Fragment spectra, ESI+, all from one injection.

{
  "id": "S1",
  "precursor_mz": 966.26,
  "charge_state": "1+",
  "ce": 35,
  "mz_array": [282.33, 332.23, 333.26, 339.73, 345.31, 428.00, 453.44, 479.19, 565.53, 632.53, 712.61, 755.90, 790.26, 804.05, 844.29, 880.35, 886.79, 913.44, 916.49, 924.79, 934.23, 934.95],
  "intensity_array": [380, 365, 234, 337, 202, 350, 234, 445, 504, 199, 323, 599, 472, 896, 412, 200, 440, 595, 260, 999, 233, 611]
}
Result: Tentative composition C43H49O25+. The selected precursor is its M+1 isotope peak. It comes off at 1307 s.

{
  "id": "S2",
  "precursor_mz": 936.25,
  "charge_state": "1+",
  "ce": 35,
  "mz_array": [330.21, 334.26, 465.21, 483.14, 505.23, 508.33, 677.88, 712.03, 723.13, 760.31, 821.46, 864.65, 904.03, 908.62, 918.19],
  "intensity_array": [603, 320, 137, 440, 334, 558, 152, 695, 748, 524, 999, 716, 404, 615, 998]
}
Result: Tentative composition C42H47O24+. The selected precursor is its M+1 isotope peak. It comes off at 1294 s.

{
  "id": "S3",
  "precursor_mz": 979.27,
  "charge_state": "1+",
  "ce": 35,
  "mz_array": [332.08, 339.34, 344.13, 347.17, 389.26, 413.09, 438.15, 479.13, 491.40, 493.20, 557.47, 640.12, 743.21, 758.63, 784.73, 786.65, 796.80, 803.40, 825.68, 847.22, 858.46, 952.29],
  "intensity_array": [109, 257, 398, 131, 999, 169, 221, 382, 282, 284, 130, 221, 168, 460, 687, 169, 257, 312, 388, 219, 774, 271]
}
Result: Tentative composition C44H51O25+. A better scan would help confirm this. It comes off at 1346 s.

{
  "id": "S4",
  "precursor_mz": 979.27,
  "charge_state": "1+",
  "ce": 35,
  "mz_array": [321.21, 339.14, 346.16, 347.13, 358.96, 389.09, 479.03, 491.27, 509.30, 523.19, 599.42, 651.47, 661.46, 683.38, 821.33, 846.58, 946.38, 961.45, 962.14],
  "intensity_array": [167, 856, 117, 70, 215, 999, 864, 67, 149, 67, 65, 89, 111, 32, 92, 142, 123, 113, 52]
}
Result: Tentative composition C44H51O25+. A better scan would help confirm this. (p = 0.76). It comes off at 1352 s.

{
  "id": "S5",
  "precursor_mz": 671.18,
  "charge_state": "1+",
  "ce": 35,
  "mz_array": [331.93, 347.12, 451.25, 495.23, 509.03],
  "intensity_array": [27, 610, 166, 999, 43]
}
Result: Tentative composition C29H35O18+. This spectrum alone may not be enough to confirm it. It comes off at 1314 s.

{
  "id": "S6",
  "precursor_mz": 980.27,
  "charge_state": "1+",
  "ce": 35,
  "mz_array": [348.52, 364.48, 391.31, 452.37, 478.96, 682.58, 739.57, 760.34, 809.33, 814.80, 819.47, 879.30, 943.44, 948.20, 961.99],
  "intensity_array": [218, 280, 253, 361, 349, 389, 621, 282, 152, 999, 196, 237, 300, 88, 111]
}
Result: Tentative composition C44H51O25+. The selected precursor is its M+1 isotope peak. It comes off at 1346 s.

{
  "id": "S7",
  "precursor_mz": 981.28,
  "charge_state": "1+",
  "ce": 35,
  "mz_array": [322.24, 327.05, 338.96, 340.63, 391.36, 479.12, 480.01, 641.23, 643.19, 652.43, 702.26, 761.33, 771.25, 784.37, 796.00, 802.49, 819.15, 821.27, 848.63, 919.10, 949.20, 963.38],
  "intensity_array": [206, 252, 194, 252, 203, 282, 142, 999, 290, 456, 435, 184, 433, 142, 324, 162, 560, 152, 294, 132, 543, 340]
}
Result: Tentative composition C44H51O25+. The selected precursor is its M+2 isotope peak. (p = 0.62). It comes off at 1351 s.

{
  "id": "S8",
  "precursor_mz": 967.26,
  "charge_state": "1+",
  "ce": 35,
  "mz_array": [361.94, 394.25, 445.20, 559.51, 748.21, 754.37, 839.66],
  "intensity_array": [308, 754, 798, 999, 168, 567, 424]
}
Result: Tentative composition C43H49O25+. The selected precursor is its M+2 isotope peak. (p = 0.70). It comes off at 1307 s.

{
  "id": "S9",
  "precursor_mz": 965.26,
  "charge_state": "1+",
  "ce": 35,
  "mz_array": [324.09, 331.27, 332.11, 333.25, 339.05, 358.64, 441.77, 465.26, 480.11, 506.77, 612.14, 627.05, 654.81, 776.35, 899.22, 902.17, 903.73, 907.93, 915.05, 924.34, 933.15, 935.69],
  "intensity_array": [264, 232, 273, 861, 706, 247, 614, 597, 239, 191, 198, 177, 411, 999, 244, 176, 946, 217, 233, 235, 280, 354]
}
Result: Tentative composition C43H49O25+. A better scan would help confirm this. It comes off at 1308 s.

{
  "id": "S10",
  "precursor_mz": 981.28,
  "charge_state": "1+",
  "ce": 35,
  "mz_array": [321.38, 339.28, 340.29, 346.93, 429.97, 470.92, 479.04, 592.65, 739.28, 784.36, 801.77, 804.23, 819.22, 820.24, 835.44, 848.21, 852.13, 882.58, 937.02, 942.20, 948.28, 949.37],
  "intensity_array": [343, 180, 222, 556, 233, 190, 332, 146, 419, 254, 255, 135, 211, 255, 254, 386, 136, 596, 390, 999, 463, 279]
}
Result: Tentative composition C44H51O25+. The selected precursor is its M+2 isotope peak. It comes off at 1349 s.

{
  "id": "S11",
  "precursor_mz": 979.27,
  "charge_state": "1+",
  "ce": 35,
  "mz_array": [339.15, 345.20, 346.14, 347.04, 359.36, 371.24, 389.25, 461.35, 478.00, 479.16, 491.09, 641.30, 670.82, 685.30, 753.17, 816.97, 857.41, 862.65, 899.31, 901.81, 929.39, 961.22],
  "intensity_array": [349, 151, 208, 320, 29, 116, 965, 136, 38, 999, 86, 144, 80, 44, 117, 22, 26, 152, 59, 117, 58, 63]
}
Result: Tentative composition C44H51O25+. A better scan would help confirm this. (p = 0.76). It comes off at 1350 s.

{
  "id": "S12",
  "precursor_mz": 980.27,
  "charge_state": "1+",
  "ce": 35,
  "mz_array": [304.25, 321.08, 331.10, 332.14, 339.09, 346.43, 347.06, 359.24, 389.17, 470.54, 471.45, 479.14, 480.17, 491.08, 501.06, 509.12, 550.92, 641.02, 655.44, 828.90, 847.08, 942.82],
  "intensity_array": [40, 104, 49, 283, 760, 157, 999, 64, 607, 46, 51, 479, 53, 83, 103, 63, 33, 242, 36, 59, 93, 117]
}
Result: Tentative composition C44H51O25+. The selected precursor is its M+1 isotope peak. (p = 0.73). It comes off at 1348 s.

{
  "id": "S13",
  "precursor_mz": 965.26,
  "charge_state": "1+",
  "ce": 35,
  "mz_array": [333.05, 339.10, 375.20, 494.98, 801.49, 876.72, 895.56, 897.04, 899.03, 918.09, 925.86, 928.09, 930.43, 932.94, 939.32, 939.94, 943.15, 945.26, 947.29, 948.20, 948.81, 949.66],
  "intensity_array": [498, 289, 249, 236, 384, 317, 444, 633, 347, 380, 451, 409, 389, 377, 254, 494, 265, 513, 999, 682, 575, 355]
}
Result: Tentative composition C43H49O25+. A better scan would help confirm this. It comes off at 1311 s.

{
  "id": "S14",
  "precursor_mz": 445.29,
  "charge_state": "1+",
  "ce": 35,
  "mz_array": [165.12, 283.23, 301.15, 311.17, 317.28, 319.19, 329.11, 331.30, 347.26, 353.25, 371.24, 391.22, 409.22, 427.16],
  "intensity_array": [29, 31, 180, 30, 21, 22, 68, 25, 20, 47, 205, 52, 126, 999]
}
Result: Tentative composition C27H41O5+. This spectrum alone may not be enough to confirm it. It comes off at 1337 s.

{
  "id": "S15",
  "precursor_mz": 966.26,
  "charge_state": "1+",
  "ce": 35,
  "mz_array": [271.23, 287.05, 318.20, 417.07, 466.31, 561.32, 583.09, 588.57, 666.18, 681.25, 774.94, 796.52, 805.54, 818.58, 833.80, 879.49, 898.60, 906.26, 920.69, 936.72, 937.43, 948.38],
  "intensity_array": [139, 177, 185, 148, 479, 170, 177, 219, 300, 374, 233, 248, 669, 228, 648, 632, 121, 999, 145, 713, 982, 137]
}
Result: Tentative composition C43H49O25+. The selected precursor is its M+1 isotope peak. It comes off at 1309 s.

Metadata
Organism listed for the study: Spinacia oleracea
MS platform: LTQ-FT (Thermo Fisher Scientific)
Sample: organism: Spinacia oleracea; cultivar: Kanaji; tissue: leaf
